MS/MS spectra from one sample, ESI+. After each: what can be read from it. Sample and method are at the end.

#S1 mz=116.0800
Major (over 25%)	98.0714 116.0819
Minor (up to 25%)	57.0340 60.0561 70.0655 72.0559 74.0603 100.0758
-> Ion C4H10N3O+, likely [M+H]+ of C4H9N3O; structure open. Observed at 0.3 min.
Annotated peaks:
m/z 57.0340 C3H5O+ (loss of CH5N3)
m/z 74.0603 C3H8NO+ (loss of CH2N2)
m/z 98.0714 C4H8N3+ (loss of H2O)
m/z 116.0819 precursor

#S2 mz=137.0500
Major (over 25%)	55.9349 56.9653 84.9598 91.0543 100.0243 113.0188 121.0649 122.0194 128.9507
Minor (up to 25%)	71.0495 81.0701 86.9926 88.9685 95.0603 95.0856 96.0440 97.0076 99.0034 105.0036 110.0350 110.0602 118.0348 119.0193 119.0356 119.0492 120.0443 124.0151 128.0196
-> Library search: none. No confident formula. Observed at 0.4 min.

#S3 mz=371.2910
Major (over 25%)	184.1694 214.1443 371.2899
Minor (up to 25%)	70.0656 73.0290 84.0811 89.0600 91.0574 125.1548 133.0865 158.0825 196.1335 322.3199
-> Ion formula probably C20H39N2O4+. Observed at 0.4 min.
Annotated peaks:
m/z 70.0656 C4H8N+
m/z 73.0290 C3H5O2+
m/z 184.1694 C11H22NO+
m/z 196.1335 C11H18NO2+
m/z 214.1443 C11H20NO3+
m/z 371.2899 precursor

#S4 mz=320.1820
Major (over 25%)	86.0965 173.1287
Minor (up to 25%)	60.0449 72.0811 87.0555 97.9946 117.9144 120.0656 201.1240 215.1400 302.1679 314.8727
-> Ion C13H26N3O6+, likely [M+H]+ of C13H25N3O6; structure open. Observed at 0.5 min.
Structure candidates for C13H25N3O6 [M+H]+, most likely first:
30% Ser-Ile-Thr, CCC(C)C(NC(=O)C(N)CO)C(=O)NC(C(=O)O)C(C)O
7% Ser-Leu-Thr, CC(C)CC(NC(=O)C(N)CO)C(=O)NC(C(=O)O)C(C)O
63% other
Annotated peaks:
m/z 60.0449 C2H6NO+
m/z 72.0811 C4H10N+
m/z 86.0965 C5H12N+
m/z 87.0555 C3H7N2O+
m/z 120.0656 C4H10NO3+
m/z 173.1287 C8H17N2O2+
m/z 201.1240 C9H17N2O3+
m/z 215.1400 C10H19N2O3+

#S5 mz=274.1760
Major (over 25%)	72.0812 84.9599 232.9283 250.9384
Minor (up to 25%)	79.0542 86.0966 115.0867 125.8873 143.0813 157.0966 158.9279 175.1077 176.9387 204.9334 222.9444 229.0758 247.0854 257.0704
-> Ion C12H24N3O4+, likely [M+H]+ of C12H23N3O4; structure open. Much of the strong signal is not assigned to this ion. Observed at 1.1 min.

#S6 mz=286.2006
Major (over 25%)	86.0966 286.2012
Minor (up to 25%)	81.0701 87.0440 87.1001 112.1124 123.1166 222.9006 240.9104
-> Ion formula probably C15H28NO4+. Observed at 1.1 min.
Annotated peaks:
m/z 86.0966 C5H12N+
m/z 87.0440 C4H7O2+
m/z 112.1124 C7H14N+
m/z 123.1166 C9H15+
m/z 286.2012 precursor

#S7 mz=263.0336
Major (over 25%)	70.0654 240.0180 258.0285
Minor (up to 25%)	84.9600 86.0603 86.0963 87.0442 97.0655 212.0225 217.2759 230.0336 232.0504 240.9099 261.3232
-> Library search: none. No confident formula. Fragments with one fitting formula: 87.0442 C4H7O2+, 86.0603 C4H8NO+, 70.0654 C4H8N+. Observed at 1.3 min.

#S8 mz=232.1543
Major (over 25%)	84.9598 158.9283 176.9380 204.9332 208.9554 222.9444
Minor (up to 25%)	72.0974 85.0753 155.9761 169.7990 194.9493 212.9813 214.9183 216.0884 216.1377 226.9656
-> Reads as inorganic or metal-containing ion. Observed at 1.4 min.

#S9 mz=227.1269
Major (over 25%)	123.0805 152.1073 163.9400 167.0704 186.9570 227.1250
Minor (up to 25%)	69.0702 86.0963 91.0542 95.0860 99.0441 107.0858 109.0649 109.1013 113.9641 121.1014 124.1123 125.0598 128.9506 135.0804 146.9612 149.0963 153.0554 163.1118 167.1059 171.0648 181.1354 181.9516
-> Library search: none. No confident formula. Precursor loses C4H8 to 171.0648, C2H4O2 to 167.1059, CH2O2 + H2O to 163.1118. Fragments with one fitting formula: 163.1118 C11H15O+, 153.0554 C8H9O3+, 152.1073 C9H14NO+, 149.0963 C10H13O+, 135.0804 C9H11O+, 125.0598 C7H9O2+, 124.1123 C8H14N+, 123.0805 C8H11O+, 121.1014 C9H13+, 109.1013 C8H13+, 109.0649 C7H9O+, 107.0858 C8H11+, 99.0441 C5H7O2+, 95.0860 C7H11+, 91.0542 C7H7+, 86.0963 C5H12N+, 69.0702 C5H9+. Observed at 1.6 min.

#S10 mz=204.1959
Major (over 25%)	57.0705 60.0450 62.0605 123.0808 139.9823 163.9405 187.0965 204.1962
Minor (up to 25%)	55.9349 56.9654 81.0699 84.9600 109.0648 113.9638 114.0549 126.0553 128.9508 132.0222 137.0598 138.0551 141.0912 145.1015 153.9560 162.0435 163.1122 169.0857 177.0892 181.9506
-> Ion formula probably C11H26NO2+. Observed at 1.8 min.

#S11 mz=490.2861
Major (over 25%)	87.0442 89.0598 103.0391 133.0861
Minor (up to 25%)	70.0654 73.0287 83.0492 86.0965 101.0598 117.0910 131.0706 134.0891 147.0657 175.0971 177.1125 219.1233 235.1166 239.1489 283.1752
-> Ion C20H44NO12+, likely [M+NH4]+ of C20H40O12; structure open. Observed at 2.0 min.
Annotated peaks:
m/z 87.0442 C4H7O2+
m/z 89.0598 C4H9O2+
m/z 101.0598 C5H9O2+
m/z 103.0391 C4H7O3+
m/z 131.0706 C6H11O3+
m/z 133.0861 C6H13O3+
m/z 175.0971 C8H15O4+
m/z 177.1125 C8H17O4+
m/z 219.1233 C10H19O5+
m/z 239.1489 C10H23O6+

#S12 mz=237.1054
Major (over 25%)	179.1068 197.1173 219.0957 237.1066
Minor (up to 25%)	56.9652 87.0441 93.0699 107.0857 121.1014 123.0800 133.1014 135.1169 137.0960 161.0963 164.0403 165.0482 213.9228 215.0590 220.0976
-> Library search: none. No confident formula. Precursor loses H2O to 219.0957. Fragments with one fitting formula: 135.1169 C10H15+, 133.1014 C10H13+, 107.0857 C8H11+. Observed at 2.0 min.

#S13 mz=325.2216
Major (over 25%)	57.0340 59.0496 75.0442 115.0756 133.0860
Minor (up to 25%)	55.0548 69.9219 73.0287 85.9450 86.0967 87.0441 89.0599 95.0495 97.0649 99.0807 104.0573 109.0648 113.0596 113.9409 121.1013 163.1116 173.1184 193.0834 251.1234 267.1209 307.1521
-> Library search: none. No confident formula. Fragments with one fitting formula: 133.0860 C6H13O3+, 121.1013 C9H13+, 115.0756 C6H11O2+, 113.0596 C6H9O2+, 109.0648 C7H9O+, 99.0807 C6H11O+, 97.0649 C6H9O+, 95.0495 C6H7O+, 89.0599 C4H9O2+, 87.0441 C4H7O2+, 86.0967 C5H12N+, 75.0442 C3H7O2+, 73.0287 C3H5O2+, 59.0496 C3H7O+, 57.0340 C3H5O+, 55.0548 C4H7+. Observed at 2.1 min.

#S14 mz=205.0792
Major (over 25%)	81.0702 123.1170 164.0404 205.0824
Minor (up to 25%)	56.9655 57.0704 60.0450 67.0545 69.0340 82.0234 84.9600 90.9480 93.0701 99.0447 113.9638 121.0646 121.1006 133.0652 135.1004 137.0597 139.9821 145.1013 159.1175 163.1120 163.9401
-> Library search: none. Ranked ion formulas (unconfirmed): C11H13N2S+ 0.21. Fragments with one fitting formula: 145.1013 C11H13+, 93.0701 C7H9+, 67.0545 C5H7+, 60.0450 C2H6NO+. Observed at 2.2 min.

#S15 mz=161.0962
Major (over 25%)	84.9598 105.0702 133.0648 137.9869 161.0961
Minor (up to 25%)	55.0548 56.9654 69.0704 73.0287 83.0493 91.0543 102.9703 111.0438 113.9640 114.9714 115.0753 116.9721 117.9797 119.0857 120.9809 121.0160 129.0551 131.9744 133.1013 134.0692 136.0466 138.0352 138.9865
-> Ion formula C11H13O+; adduct and structure open. Observed at 2.5 min.

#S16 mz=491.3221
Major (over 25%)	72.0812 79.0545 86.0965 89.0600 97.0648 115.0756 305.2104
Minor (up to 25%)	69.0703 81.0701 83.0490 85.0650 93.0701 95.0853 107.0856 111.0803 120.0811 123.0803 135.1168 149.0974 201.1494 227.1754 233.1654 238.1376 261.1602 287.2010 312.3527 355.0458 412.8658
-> Ion C26H43N4O5+, likely [M+H]+ of C26H42N4O5; structure open. Class: Polypeptides. This scan alone may not settle the call. Observed at 2.6 min.
Structure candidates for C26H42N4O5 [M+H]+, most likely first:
10% CC(C)CC(N)C(=O)NC(CC(C)C)C(=O)NC(C(=O)NC(Cc1ccccc1)C(=O)O)C(C)C
3% CCC(C)C(NC(=O)C(N)CC(C)C)C(=O)NC(C(=O)NC(Cc1ccccc1)C(=O)O)C(C)C (in silico)
87% other
Annotated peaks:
m/z 69.0703 C5H9+
m/z 72.0812 C4H10N+
m/z 79.0545 C6H7+
m/z 81.0701 C6H9+
m/z 83.0490 C5H7O+
m/z 85.0650 C5H9O+
m/z 86.0965 C5H12N+
m/z 93.0701 C7H9+
m/z 95.0853 C7H11+
m/z 97.0648 C6H9O+
m/z 107.0856 C8H11+
m/z 111.0803 C7H11O+
m/z 115.0756 C6H11O2+
m/z 120.0811 C8H10N+
m/z 123.0803 C8H11O+
m/z 135.1168 C10H15+
m/z 201.1494 C11H21O3+
m/z 227.1754 C12H23N2O2+
m/z 233.1654 C14H21N2O+
m/z 261.1602 C15H21N2O2+
m/z 287.2010 C19H27O2+
m/z 305.2104 C19H29O3+

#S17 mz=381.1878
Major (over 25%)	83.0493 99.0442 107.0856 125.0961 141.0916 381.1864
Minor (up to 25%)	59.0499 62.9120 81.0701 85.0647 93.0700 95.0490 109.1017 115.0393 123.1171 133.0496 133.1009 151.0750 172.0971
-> Ion formula probably C18H30NaO7+. This ion alone may not settle the call. Observed at 2.7 min.
Annotated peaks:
m/z 59.0499 C3H7O+
m/z 81.0701 C6H9+
m/z 83.0493 C5H7O+
m/z 85.0647 C5H9O+
m/z 93.0700 C7H9+
m/z 95.0490 C6H7O+
m/z 99.0442 C5H7O2+
m/z 107.0856 C8H11+
m/z 109.1017 C8H13+
m/z 115.0393 C5H7O3+
m/z 123.1171 C9H15+
m/z 125.0961 C8H13O+
m/z 133.0496 C5H9O4+
m/z 133.1009 C10H13+
m/z 141.0916 C8H13O2+
m/z 151.0750 C9H11O2+
m/z 381.1864 precursor

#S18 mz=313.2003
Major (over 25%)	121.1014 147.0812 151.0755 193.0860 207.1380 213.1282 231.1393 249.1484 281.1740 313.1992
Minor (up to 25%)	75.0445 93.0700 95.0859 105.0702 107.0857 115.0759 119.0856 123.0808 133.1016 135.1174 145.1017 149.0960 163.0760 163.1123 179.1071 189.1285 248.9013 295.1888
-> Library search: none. Ranked ion formulas (unconfirmed): C17H29O5+ 0.87. Assuming C17H29O5+: fragment formulas: 281.1740 C16H25O4+, 249.1484 C15H21O3+, 213.1282 C15H17O+, 207.1380 C13H19O2+, 179.1071 C11H15O2+, 163.1123 C11H15O+, 163.0760 C10H11O2+, 151.0755 C9H11O2+, 149.0960 C10H13O+, 147.0812 C10H11O+, 145.1017 C11H13+, 135.1174 C10H15+, 133.1016 C10H13+, 123.0808 C8H11O+, 121.1014 C9H13+, 119.0856 C9H11+, 115.0759 C6H11O2+, 107.0857 C8H11+, 105.0702 C8H9+, 95.0859 C7H11+, 93.0700 C7H9+, 75.0445 C3H7O2+. Precursor loses CH4O to 281.1740. Observed at 2.7 min.

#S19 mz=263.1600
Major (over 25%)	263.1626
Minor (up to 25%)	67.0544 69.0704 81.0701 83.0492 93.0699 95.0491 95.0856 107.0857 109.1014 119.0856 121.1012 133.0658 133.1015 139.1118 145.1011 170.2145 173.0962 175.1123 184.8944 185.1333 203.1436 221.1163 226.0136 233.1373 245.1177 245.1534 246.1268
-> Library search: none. No confident formula. Fragments with one fitting formula: 139.1118 C9H15O+, 121.1012 C9H13+, 107.0857 C8H11+, 95.0856 C7H11+, 95.0491 C6H7O+, 93.0699 C7H9+, 83.0492 C5H7O+, 81.0701 C6H9+, 69.0704 C5H9+, 67.0544 C5H7+. Observed at 2.9 min.

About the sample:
Source given for the study: environmental samples
Instrument: Q Exactive
Preparation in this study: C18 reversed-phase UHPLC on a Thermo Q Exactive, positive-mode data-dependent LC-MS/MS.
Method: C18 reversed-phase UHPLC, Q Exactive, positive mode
Title: EMP 500 Metabolomics
Keywords: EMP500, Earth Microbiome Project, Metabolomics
